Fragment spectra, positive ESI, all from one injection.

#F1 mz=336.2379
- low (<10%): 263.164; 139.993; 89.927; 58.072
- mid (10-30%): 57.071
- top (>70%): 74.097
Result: Tentative composition C16H34NO6+. Elutes at 5.3 min.
Peak formulas, by exact mass: 57.071 = C4H9+; 74.097 = C4H12N+

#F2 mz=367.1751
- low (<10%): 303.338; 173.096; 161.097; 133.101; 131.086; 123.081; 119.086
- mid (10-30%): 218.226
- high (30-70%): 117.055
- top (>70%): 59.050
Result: Tentative composition C19H27O7+. Elutes at 5.2 min.
Peak formulas, by exact mass: 59.050 = C3H7O+; 117.055 = C5H9O3+; 119.086 = C9H11+; 123.081 = C8H11O+; 131.086 = C10H11+; 133.101 = C10H13+; 161.097 = C11H13O+; 173.096 = C12H13O+
Candidates for C19H26O7 [M+H]+, with the chance of each: C=C1C(=O)OCC2(CC)CC(OC(=O)C(C)CO)C3C(C)C(=O)OC3C12: 14%; other: 86%

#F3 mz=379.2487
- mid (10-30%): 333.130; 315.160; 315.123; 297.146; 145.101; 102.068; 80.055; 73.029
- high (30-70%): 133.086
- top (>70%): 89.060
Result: Tentative composition C22H35O5+. Elutes at 4.7 min.
Peak formulas, by exact mass: 73.029 = C3H5O2+; 145.101 = C11H13+

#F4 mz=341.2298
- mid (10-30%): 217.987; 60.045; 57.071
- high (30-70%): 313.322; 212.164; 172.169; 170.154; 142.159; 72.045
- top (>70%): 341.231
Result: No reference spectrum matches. No confident formula. Low-mass fragments fit 172.169 C10H22NO+, 170.154 C10H20NO+, 142.159 C9H20N+, 60.045 C2H6NO+. Elutes at 10.1 min.

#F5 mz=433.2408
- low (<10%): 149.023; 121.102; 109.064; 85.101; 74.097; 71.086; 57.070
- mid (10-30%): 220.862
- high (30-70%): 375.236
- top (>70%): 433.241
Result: Likely formula C19H38O9 ([M+Na]+, ion C19H38NaO9+). Likely class: Carboxylic acids and derivatives. Another ion of the same compound would help confirm this. Elutes at 5.3 min.
Peak formulas, by exact mass: 57.070 = C4H9+; 71.086 = C5H11+; 85.101 = C6H13+; 109.064 = C7H9O+; 121.102 = C9H13+; 149.023 = C8H5O3+; 375.236 = C17H36NaO7+ loss of C2H2O2; 433.241 = C19H38NaO9+ precursor

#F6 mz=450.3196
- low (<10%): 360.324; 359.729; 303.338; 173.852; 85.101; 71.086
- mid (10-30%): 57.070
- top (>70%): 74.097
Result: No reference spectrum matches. No confident formula. Low-mass fragments fit 85.101 C6H13+, 74.097 C4H12N+. Elutes at 10.6 min.

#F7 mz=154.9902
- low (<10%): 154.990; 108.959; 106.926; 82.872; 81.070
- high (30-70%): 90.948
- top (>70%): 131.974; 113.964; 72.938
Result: Reads as inorganic or metal-containing ion. Elutes at 10.3 min.

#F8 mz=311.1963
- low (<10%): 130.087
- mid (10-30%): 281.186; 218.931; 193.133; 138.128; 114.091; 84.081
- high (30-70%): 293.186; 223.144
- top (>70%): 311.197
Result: Likely formula C16H26N2O4 ([M+H]+, ion C16H27N2O4+). Elutes at 7.4 min.
Peak formulas, by exact mass: 84.081 = C5H10N+; 114.091 = C6H12NO+; 130.087 = C6H12NO2+; 138.128 = C9H16N+; 193.133 = C11H17N2O+; 223.144 = C12H19N2O2+ loss of C4H8O2; 281.186 = C15H25N2O3+ loss of CH2O; 293.186 = C16H25N2O3+ loss of H2O; 311.197 = C16H27N2O4+ precursor
Candidates for C16H26N2O4 [M+H]+, with the chance of each: CC(C)CC1C(=O)N2CCCC2C2(O)OC(C(C)C)C(=O)N12: 32%; CC(C)(O)C1COC(C2(C3=NC(C(C)(C)O)CO3)CCC2)=N1: 4%; CCCC(C)C1(CC)C(=O)N(CC2CO2)C(=O)N1CC1CO1: 3%; other: 61%

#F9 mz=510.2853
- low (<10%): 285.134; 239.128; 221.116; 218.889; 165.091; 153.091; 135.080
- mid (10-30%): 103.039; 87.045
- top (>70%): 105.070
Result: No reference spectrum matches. Formula candidates: C30H40NO6+, score 0.65. Under C30H40NO6+: assigned ions: 285.134 C14H21O6+, 239.128 C13H19O4+, 165.091 C10H13O2+, 153.091 C9H13O2+, 135.080 C9H11O+, 105.070 C8H9+, 103.039 C4H7O3+, 87.045 C4H7O2+. Elutes at 10.1 min.

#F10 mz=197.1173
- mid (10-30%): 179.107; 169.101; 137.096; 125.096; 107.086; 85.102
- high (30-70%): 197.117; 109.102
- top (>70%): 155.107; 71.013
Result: Likely formula C11H16O3 ([M+H]+, ion C11H17O3+). Elutes at 4.5 min.
Peak formulas, by exact mass: 71.013 = C3H3O2+; 85.102 = C6H13+; 107.086 = C8H11+ loss of C3H6O3; 109.102 = C8H13+ loss of C3H4O3; 125.096 = C8H13O+ loss of C3H4O2; 137.096 = C9H13O+ loss of C2H4O2; 155.107 = C9H15O2+ loss of C2H2O; 179.107 = C11H15O2+ loss of H2O; 197.117 = C11H17O3+ precursor

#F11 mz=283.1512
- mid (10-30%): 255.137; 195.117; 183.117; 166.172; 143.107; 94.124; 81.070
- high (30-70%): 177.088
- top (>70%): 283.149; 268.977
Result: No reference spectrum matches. No confident formula. Low-mass fragments fit 143.107 C8H15O2+, 81.070 C6H9+. Elutes at 6.6 min.

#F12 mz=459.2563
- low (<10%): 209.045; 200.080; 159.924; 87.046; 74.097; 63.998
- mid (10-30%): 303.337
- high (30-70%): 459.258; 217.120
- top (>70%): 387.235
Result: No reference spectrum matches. Formula candidates: C21H40NaO9+, score 0.33. Elutes at 6.7 min.

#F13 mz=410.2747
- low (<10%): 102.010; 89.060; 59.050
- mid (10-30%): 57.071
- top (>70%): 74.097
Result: Tentative composition C19H40NO8+. Another ion of the same compound would help confirm this. Elutes at 5.2 min.
Peak formulas, by exact mass: 57.071 = C4H9+; 74.097 = C4H12N+

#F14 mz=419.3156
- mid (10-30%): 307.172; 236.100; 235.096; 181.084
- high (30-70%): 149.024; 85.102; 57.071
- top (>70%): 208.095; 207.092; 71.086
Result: Tentative composition C26H43O4+. This scan alone may not settle the call. Much of the strong signal is not assigned to this ion. Elutes at 8.6 min.

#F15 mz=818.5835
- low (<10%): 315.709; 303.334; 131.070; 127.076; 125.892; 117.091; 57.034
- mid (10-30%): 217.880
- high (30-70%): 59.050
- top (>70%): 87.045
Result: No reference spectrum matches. No confident formula. Low-mass fragments fit 127.076 C7H11O2+, 117.091 C6H13O2+, 87.045 C4H7O2+. Elutes at 9.7 min.

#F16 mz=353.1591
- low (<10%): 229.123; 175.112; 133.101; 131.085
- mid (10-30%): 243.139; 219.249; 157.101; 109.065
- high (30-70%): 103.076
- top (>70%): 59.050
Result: Tentative composition C18H25O7+. Elutes at 4.8 min.
Peak formulas, by exact mass: 59.050 = C3H7O+; 103.076 = C5H11O2+; 109.065 = C7H9O+; 131.085 = C10H11+; 133.101 = C10H13+; 157.101 = C12H13+; 175.112 = C12H15O+; 229.123 = C15H17O2+; 243.139 = C16H19O2+
Candidates for C18H24O7 [M+H]+, with the chance of each: COCCOCOC1CCC23CC(=O)C(CC12C)C1C(=O)OC(=O)C13: 10%; other: 90%

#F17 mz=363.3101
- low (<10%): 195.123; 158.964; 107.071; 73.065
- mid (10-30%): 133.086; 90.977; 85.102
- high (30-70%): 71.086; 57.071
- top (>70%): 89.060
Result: [M+H]+ of C20H42O5; probably 3,6,9,12-Tetraoxatetracosan-1-ol, CCCCCCCCCCCCOCCOCCOCCOCCO or a near isomer. Likely class: Organooxygen compounds. Elutes at 10.5 min.
Peak formulas, by exact mass: 57.071 = C4H9+; 71.086 = C5H11+; 85.102 = C6H13+; 107.071 = C4H11O3+; 195.123 = C8H19O5+
Candidates for C20H42O5 [M+H]+, with the chance of each: 3,6,9,12-Tetraoxatetracosan-1-ol, CCCCCCCCCCCCOCCOCCOCCOCCO: 88%; other: 12%

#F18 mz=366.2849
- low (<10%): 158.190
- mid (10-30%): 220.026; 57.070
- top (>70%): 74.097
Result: Tentative composition C18H40NO6+. Elutes at 5.4 min.
Peak formulas, by exact mass: 57.070 = C4H9+

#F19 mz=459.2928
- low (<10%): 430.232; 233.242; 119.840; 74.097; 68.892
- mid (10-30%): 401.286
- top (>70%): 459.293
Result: Tentative composition C22H44NaO8+. Elutes at 9.7 min.

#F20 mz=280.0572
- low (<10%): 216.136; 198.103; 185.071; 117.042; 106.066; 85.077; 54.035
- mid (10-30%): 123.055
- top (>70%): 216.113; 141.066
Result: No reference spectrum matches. No confident formula. Low-mass fragments fit 123.055 C6H7N2O+. Elutes at 7.2 min.

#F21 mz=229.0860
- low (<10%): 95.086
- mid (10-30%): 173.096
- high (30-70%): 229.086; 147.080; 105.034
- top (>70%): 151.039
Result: Tentatively oxybenzone, COc1ccc(C(=O)c2ccccc2)c(O)c1 (C14H12O3, [M+H]+). Likely class: Benzene and substituted derivatives. Elutes at 9.6 min.
Peak formulas, by exact mass: 105.034 = C7H5O+; 147.080 = C10H11O+ loss of C4H2O2; 151.039 = C8H7O3+ loss of C6H6; 173.096 = C12H13O+ loss of C2O2; 229.086 = C14H13O3+ precursor
Candidates for C14H12O3 [M+H]+, with the chance of each: oxybenzone, COc1ccc(C(=O)c2ccccc2)c(O)c1: 51%; (2-hydroxy-5-methoxyphenyl)-phenylmethanone, COc1ccc(O)c(C(=O)c2ccccc2)c1: 3%; other: 46%

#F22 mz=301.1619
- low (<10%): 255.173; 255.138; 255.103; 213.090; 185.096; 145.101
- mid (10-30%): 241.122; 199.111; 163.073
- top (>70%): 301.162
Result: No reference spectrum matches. No confident formula. Low-mass fragments fit 145.101 C11H13+. Elutes at 4.7 min.

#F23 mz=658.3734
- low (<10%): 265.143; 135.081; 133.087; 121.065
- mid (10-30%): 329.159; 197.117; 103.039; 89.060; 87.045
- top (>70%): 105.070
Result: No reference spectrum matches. No confident formula. Low-mass fragments fit 135.081 C9H11O+, 121.065 C8H9O+, 105.070 C8H9+, 103.039 C4H7O3+, 89.060 C4H9O2+, 87.045 C4H7O2+. Commonly read as 89.060 (polyethylene glycol unit), though other structures fit. Elutes at 10.5 min.

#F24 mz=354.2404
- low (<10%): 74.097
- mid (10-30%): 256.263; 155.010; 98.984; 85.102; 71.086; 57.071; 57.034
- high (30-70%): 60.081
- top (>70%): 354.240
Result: Tentative composition C16H37NO5P+. Elutes at 7.1 min.
Peak formulas, by exact mass: 57.034 = C3H5O+; 57.071 = C4H9+; 60.081 = C3H10N+; 71.086 = C5H11+; 74.097 = C4H12N+; 85.102 = C6H13+; 98.984 = H4O4P+; 155.010 = C3H8O5P+; 256.263 = C16H34NO+ loss of H3PO4; 354.240 = C16H37NO5P+ precursor

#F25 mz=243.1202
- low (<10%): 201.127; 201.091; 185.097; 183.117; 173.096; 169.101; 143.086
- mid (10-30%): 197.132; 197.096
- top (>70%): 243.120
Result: Tentative composition C10H20NaO5+. Another ion of the same compound would help confirm this. Elutes at 4.8 min.

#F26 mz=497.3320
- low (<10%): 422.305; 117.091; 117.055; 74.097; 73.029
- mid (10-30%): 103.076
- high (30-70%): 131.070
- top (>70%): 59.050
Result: Likely formula C24H48O10 ([M+H]+, ion C24H49O10+). Elutes at 7.1 min.
Peak formulas, by exact mass: 59.050 = C3H7O+; 73.029 = C3H5O2+; 103.076 = C5H11O2+; 117.055 = C5H9O3+; 117.091 = C6H13O2+; 131.070 = C6H11O3+
Candidates for C24H48O10 [M+H]+, with the chance of each: CC(O)COC(C)COC(C)COC(C)COC(C)COC(C)COC(C)COC(C)C(=O)O (in silico): 18%; CC(O)COC(C)COC(C)COC(C)C(=O)OC(C)COC(C)COC(C)COC(C)CO: 5%; CC(O)COC(C)COC(C)COC(C)COC(C)COC(C)COC(C)COCCC(=O)O: 4%; other: 73%

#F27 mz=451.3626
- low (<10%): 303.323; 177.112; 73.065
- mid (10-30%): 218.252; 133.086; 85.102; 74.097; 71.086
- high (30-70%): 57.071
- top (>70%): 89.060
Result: Tentatively Hexaethylene glycol monododecyl ether, CCCCCCCCCCCCOCCOCCOCCOCCOCCOCCO or a related isomer (C24H50O7, [M+H]+). Likely class: Organooxygen compounds. Elutes at 10.5 min.
Peak formulas, by exact mass: 57.071 = C4H9+; 71.086 = C5H11+; 73.065 = C4H9O+; 85.102 = C6H13+
Candidates for C24H50O7 [M+H]+, with the chance of each: Hexaethylene glycol monododecyl ether, CCCCCCCCCCCCOCCOCCOCCOCCOCCOCCO: 54%; other: 46%

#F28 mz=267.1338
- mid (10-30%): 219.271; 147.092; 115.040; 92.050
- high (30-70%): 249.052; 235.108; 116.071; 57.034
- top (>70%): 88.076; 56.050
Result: Likely formula C13H18N2O4 ([M+H]+, ion C13H19N2O4+). Elutes at 6.7 min.
Peak formulas, by exact mass: 56.050 = C3H6N+; 57.034 = C3H5O+; 88.076 = C4H10NO+; 92.050 = C6H6N+; 115.040 = C5H7O3+; 116.071 = C5H10NO2+; 147.092 = C9H11N2+; 235.108 = C12H15N2O3+ loss of CH4O

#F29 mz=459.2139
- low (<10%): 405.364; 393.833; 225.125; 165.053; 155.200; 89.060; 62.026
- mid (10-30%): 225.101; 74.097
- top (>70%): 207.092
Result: Likely formula C25H26N6O3 ([M+H]+, ion C25H27N6O3+). Elutes at 5.5 min.
Peak formulas, by exact mass: 74.097 = C4H12N+; 207.092 = C14H11N2+; 225.101 = C12H11N5+•
Candidates for C25H26N6O3 [M+H]+, with the chance of each: CCCCc1nc(C)c(CC(=O)O)c(=O)n1Cc1ccc(-c2ccccc2-c2nn[nH]n2)cc1: 22%; CCCCc1c(C=O)n(C(=O)CC)c(=O)n1Cc1ccc(-c2ccccc2-c2nn[nH]n2)cc1: 5%; other: 73%

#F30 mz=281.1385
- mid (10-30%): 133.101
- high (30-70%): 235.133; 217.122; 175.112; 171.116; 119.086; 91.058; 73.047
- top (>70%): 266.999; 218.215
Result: The ion is C15H21O5+. Elutes at 4.5 min.
Peak formulas, by exact mass: 119.086 = C9H11+; 133.101 = C10H13+; 171.116 = C13H15+; 175.112 = C12H15O+; 217.122 = C14H17O2+ loss of CH2O2 + H2O; 235.133 = C14H19O3+ loss of CH2O2
Candidates for C15H20O5 [M+H]+, with the chance of each: CC1C(=O)OC2C1CCC1(C)C(=O)C(=O)C(O)C(C)C21: 22%; other: 78%

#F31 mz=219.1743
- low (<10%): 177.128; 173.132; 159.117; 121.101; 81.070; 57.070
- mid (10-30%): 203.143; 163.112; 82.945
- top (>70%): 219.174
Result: Likely formula C15H22O ([M+H]+, ion C15H23O+). Elutes at 9.7 min.
Peak formulas, by exact mass: 57.070 = C4H9+; 81.070 = C6H9+; 121.101 = C9H13+ loss of C6H10O; 159.117 = C12H15+ loss of C3H8O; 163.112 = C11H15O+ loss of C4H8; 177.128 = C12H17O+ loss of C3H6; 203.143 = C14H19O+ loss of CH4; 219.174 = C15H23O+ precursor

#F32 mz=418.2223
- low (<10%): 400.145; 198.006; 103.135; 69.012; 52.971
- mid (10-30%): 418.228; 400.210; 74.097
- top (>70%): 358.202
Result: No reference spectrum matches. Formula candidates: C23H32NO6+, score 0.94. The first would be C23H31NO6 as [M+H]+. Under C23H32NO6+: fragments: 358.202 C21H28NO4+, 74.097 C4H12N+. Precursor loses C2H4O2 to 358.202. Elutes at 5.0 min.

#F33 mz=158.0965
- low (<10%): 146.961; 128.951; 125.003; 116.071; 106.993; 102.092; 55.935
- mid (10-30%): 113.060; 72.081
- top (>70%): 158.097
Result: Tentative composition C11H12N+. May be an in-source fragment. Elutes at 9.9 min.

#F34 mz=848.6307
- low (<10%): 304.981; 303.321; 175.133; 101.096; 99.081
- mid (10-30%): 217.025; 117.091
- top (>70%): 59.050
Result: Likely CC(O)COC(C)COC(C)COC(C)COC(C)COC(C)COC(C)COC(C)COC(C)COC(C)COC(C)COC(C)COC(C)COC(C)CO (C42H86O15, [M+NH4]+). Likely class: Organooxygen compounds. Elutes at 9.9 min.
Peak formulas, by exact mass: 59.050 = C3H7O+; 117.091 = C6H13O2+
Candidates for C42H86O15 [M+NH4]+, with the chance of each: CC(O)COC(C)COC(C)COC(C)COC(C)COC(C)COC(C)COC(C)COC(C)COC(C)COC(C)COC(C)COC(C)COC(C)CO: 78%; other: 22%

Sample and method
Source given for the study: environmental samples
Instrument: Q Exactive HF
Preparation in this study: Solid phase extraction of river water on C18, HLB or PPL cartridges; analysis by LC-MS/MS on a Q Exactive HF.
Extract: PPL solid phase extraction
Material: river water dissolved organic matter
Study: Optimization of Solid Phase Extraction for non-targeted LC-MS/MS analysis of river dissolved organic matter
